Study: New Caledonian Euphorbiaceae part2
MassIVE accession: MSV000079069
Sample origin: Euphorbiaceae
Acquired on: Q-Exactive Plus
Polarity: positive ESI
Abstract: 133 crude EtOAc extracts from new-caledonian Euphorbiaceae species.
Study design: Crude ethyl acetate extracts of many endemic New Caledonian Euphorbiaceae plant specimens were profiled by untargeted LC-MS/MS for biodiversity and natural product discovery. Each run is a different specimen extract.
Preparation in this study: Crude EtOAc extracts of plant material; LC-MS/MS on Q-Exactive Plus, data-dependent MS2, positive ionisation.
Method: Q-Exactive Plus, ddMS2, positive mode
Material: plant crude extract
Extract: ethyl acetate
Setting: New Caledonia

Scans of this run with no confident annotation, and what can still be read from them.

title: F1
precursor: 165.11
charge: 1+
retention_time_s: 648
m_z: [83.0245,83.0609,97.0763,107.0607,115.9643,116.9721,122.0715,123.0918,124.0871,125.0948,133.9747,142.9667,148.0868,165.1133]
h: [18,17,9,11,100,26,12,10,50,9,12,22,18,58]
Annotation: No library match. Formula: undetermined. Fragments with one fitting formula: 97.0763 C5H9N2+, 83.0609 C4H7N2+.

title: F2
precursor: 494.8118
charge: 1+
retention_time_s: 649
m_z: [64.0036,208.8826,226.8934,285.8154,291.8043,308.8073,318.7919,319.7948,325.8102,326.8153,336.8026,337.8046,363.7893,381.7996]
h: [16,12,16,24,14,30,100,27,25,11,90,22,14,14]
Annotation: Reads as inorganic or metal-containing ion. (p = 0.80)

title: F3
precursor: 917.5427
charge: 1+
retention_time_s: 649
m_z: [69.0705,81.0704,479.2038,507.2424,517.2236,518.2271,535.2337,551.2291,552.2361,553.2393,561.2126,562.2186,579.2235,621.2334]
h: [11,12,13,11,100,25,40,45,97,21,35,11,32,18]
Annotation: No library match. Formula: undetermined. Fragments with one fitting formula: 81.0704 C6H9+, 69.0705 C5H9+.

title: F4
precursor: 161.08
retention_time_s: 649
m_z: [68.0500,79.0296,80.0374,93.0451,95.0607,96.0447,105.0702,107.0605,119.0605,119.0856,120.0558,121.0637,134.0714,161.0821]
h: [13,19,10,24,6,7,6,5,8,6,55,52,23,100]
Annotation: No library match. Formula: undetermined. Fragments with one fitting formula: 107.0605 C6H7N2+, 96.0447 C5H6NO+, 95.0607 C5H7N2+, 93.0451 C5H5N2+, 79.0296 C4H3N2+, 68.0500 C4H6N+.

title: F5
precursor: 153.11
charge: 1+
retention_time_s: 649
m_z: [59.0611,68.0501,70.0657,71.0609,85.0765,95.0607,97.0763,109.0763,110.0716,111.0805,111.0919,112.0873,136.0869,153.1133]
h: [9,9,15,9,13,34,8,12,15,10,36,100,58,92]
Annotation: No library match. Formula: undetermined. Fragments with one fitting formula: 85.0765 C4H9N2+, 71.0609 C3H7N2+, 70.0657 C4H8N+.

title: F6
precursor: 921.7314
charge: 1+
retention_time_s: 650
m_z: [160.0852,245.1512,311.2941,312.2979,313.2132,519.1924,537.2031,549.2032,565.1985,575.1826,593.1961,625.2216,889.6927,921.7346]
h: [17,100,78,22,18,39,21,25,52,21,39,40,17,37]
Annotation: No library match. Formula: undetermined.

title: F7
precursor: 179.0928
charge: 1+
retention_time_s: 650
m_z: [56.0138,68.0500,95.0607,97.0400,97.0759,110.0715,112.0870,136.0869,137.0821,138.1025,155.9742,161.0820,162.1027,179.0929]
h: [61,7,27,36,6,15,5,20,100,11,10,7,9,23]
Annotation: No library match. Formula: undetermined. Fragments with one fitting formula: 161.0820 C8H9N4+, 137.0821 C6H9N4+, 136.0869 C7H10N3+, 112.0870 C5H10N3+, 110.0715 C5H8N3+, 97.0759 C5H9N2+, 97.0400 C4H5N2O+, 95.0607 C5H7N2+, 68.0500 C4H6N+.

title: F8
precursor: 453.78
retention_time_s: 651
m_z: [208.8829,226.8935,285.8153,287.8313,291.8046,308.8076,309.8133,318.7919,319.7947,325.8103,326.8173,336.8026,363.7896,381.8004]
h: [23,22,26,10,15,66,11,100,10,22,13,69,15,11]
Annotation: Reads as inorganic or metal-containing ion. (p = 0.80)
